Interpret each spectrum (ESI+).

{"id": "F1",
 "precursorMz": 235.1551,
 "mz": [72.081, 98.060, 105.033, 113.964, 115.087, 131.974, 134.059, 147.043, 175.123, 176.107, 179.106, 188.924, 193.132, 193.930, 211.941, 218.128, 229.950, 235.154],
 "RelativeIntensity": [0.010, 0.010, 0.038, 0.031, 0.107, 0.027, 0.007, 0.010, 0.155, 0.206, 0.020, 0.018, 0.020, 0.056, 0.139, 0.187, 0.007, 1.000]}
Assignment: [M+H]+ of C12H18N4O, probably benzoylagmatine, N=C(N)NCCCCNC(=O)c1ccccc1. Class: Benzene and substituted derivatives. Confidence 0.71. RT 210 s.
Assigned peaks: 72.081: C4H10N+; 98.060: C5H8NO+; 105.033: C7H5O+ benzoyl; 115.087: C5H11N2O+; 175.123: C11H15N2+; 176.107: C11H14NO+ from *CCCCNC(=O)c1ccccc1; 218.128: C12H16N3O+; 235.154: precursor
Chance of each structure for C12H18N4O [M+H]+: 71% benzoylagmatine, N=C(N)NCCCCNC(=O)c1ccccc1; 29% none of these

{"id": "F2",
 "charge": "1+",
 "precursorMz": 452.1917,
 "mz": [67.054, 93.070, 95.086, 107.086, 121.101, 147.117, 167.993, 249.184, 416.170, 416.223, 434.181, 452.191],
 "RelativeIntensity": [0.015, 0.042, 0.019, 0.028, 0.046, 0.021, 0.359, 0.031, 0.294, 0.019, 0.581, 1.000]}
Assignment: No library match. Ranked ion formulas (unconfirmed): C23H34NO4S2+, score 0.14. Neutral losses: H2O to 434.181, 2 H2O to 416.170. By mass alone: 121.101 C9H13+, 93.070 C7H9+. RT 871 s.

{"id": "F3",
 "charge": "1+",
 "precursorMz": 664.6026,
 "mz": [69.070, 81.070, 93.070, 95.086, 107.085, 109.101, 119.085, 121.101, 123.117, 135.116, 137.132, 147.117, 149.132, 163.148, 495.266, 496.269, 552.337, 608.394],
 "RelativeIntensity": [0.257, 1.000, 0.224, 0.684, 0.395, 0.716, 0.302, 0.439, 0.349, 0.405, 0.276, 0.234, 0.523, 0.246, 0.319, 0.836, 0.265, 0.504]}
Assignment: Best ion formula, uncertain: C45H78NO2+. This scan alone may not settle the call. Confidence 0.72. RT 1271 s.
Assigned peaks: 69.070: C5H9+; 81.070: C6H9+; 93.070: C7H9+; 95.086: C7H11+; 107.085: C8H11+; 109.101: C8H13+; 119.085: C9H11+; 121.101: C9H13+; 123.117: C9H15+; 135.116: C10H15+; 137.132: C10H17+; 147.117: C11H15+; 149.132: C11H17+; 163.148: C12H19+

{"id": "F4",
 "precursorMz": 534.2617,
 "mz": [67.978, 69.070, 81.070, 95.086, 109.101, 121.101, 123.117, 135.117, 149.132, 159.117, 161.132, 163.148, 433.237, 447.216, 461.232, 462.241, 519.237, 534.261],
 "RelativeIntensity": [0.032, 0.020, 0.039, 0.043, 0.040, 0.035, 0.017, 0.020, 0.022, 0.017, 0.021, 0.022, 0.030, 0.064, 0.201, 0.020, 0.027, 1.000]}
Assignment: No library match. No confident formula. By mass alone: 163.148 C12H19+, 159.117 C12H15+, 149.132 C11H17+, 135.117 C10H15+, 123.117 C9H15+, 121.101 C9H13+, 109.101 C8H13+, 95.086 C7H11+, 81.070 C6H9+, 69.070 C5H9+. RT 1203 s.

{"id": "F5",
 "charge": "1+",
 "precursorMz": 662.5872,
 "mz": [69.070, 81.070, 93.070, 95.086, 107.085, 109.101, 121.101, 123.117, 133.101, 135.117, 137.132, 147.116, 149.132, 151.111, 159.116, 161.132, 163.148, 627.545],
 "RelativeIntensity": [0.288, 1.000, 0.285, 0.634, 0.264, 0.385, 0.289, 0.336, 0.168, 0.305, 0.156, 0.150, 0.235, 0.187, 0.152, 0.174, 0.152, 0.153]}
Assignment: Best ion formula, uncertain: C45H76NO2+. Confidence 0.59. RT 1246 s.
Assigned peaks: 69.070: C5H9+; 81.070: C6H9+; 93.070: C7H9+; 95.086: C7H11+; 107.085: C8H11+; 109.101: C8H13+; 121.101: C9H13+; 123.117: C9H15+; 133.101: C10H13+; 135.117: C10H15+; 137.132: C10H17+; 147.116: C11H15+; 149.132: C11H17+; 151.111: C10H15O+; 159.116: C12H15+; 161.132: C12H17+; 163.148: C12H19+

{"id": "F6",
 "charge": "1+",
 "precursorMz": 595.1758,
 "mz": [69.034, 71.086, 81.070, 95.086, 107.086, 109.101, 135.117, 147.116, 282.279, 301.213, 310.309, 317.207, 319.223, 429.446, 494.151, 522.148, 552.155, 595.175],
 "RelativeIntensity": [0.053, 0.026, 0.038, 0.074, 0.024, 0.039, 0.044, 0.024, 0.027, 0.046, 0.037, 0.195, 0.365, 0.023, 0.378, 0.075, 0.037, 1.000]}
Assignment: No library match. No confident formula. By mass alone: 135.117 C10H15+, 109.101 C8H13+, 95.086 C7H11+, 81.070 C6H9+, 69.034 C4H5O+. RT 1257 s.

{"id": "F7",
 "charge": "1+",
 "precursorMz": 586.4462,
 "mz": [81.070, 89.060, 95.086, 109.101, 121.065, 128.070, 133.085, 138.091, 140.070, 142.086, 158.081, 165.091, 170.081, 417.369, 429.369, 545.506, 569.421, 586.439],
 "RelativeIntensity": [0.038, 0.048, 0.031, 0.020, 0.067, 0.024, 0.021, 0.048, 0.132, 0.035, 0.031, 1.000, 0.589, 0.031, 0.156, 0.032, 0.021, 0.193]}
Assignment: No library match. Ranked ion formulas (unconfirmed): C36H60NO5+, score 0.88. The first would be C36H56O5 as [M+NH4]+. If C36H60NO5+: fragments: 170.081 C8H12NO3+, 165.091 C10H13O2+, 121.065 C8H9O+. RT 1253 s.

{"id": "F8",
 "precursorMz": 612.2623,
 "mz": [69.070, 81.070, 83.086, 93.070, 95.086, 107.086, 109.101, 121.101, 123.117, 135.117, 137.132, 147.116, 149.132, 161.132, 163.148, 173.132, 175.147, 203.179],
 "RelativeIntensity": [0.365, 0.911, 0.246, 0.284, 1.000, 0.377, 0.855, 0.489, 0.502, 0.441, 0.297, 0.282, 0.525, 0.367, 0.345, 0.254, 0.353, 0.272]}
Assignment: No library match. Ranked ion formulas (unconfirmed): C29H42NO13+, score 0.17. By mass alone: 163.148 C12H19+, 161.132 C12H17+, 149.132 C11H17+, 147.116 C11H15+, 137.132 C10H17+, 135.117 C10H15+, 123.117 C9H15+, 121.101 C9H13+, 109.101 C8H13+, 107.086 C8H11+, 95.086 C7H11+, 93.070 C7H9+, 83.086 C6H11+, 81.070 C6H9+, 69.070 C5H9+. RT 1218 s.

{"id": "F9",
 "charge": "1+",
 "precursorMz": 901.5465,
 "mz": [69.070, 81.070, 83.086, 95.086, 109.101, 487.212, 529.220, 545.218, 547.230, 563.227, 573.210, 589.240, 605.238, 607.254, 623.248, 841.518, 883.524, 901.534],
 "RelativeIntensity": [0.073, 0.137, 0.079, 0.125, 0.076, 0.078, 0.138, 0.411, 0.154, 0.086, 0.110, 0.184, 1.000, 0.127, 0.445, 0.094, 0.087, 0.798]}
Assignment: Likely formula C55H72N4O7 ([M+H]+, ion C55H73N4O7+). Class: Tetrapyrroles and derivatives. Confidence 0.89. RT 1271 s.
Assigned peaks: 69.070: C5H9+; 81.070: C6H9+; 83.086: C6H11+; 95.086: C7H11+; 109.101: C8H13+; 529.220: C32H33O7+; 545.218: C33H29N4O4+; 547.230: C30H33N3O7+•; 563.227: C33H31N4O5+; 605.238: C35H33N4O6+; 607.254: C35H35N4O6+; 623.248: C35H35N4O7+
Chance of each structure for C55H72N4O7 [M+H]+: 26% C=Cc1c(C)c2cc3nc(c4c5[nH]c(cc6nc(cc1[nH]2)C(C=O)=C6CC)c(C)c5C(=O)C4(O)C(=O)OC)C(CCC(=O)OCC=C(C)CCCC(C)CCCC(C)CCCC(C)C)C3C; 74% none of these

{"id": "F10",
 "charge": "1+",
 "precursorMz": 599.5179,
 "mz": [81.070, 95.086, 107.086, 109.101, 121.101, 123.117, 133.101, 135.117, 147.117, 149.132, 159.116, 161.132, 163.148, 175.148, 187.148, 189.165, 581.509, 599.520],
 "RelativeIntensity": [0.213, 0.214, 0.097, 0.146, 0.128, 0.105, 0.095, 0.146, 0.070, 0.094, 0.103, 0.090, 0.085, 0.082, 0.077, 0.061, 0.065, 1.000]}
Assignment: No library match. Ranked ion formulas (unconfirmed): C43H67O+, score 0.75. If C43H67O+: peaks explained: 187.148 C14H19+, 175.148 C13H19+, 163.148 C12H19+, 161.132 C12H17+, 159.116 C12H15+, 149.132 C11H17+, 147.117 C11H15+, 135.117 C10H15+, 133.101 C10H13+, 123.117 C9H15+, 121.101 C9H13+, 109.101 C8H13+, 107.086 C8H11+, 95.086 C7H11+, 81.070 C6H9+. RT 1261 s.

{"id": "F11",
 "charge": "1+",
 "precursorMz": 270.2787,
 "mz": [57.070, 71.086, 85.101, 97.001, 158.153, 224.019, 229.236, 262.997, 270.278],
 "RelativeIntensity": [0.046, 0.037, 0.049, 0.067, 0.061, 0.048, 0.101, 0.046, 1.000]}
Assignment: Likely formula C17H35NO ([M+H]+, ion C17H36NO+). RT 1023 s.

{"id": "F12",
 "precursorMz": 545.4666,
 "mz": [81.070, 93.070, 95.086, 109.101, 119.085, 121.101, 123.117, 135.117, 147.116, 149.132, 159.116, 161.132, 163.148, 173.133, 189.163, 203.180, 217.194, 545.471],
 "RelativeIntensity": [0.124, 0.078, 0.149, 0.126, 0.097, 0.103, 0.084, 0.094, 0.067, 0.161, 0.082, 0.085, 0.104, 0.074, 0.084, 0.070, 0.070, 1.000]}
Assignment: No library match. No confident formula. By mass alone: 173.133 C13H17+, 163.148 C12H19+, 161.132 C12H17+, 159.116 C12H15+, 149.132 C11H17+, 147.116 C11H15+, 135.117 C10H15+, 123.117 C9H15+, 121.101 C9H13+, 119.085 C9H11+, 109.101 C8H13+, 95.086 C7H11+, 93.070 C7H9+, 81.070 C6H9+. RT 1286 s.

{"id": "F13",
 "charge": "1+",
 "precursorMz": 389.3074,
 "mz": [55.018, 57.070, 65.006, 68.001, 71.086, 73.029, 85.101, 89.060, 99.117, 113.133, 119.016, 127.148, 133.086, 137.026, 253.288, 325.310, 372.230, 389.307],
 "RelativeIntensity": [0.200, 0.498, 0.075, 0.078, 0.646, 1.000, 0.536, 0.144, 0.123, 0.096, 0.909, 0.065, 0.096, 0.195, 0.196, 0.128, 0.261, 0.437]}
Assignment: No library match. No confident formula. By mass alone: 133.086 C6H13O3+, 127.148 C9H19+, 113.133 C8H17+, 99.117 C7H15+, 89.060 C4H9O2+, 85.101 C6H13+. RT 1138 s.

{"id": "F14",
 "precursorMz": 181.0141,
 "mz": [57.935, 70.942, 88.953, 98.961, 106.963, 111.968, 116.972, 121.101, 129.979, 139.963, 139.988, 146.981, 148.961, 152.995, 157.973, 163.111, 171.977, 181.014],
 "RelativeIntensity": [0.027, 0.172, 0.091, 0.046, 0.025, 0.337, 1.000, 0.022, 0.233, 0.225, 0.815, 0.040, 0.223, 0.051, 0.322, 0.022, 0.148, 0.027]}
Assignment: Likely inorganic or metal-containing ion. Confidence 0.80. RT 1359 s.

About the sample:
Organism or sample type: Solanum
MS platform: Q Exactive Plus
Preparation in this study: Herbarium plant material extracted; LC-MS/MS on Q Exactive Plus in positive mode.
Method: positive mode, Q Exactive Plus
Material: herbarium plant specimen
Dataset: RFA Herbarium Solanum samples 2018
Tags: Solanum, Herbarium
Repository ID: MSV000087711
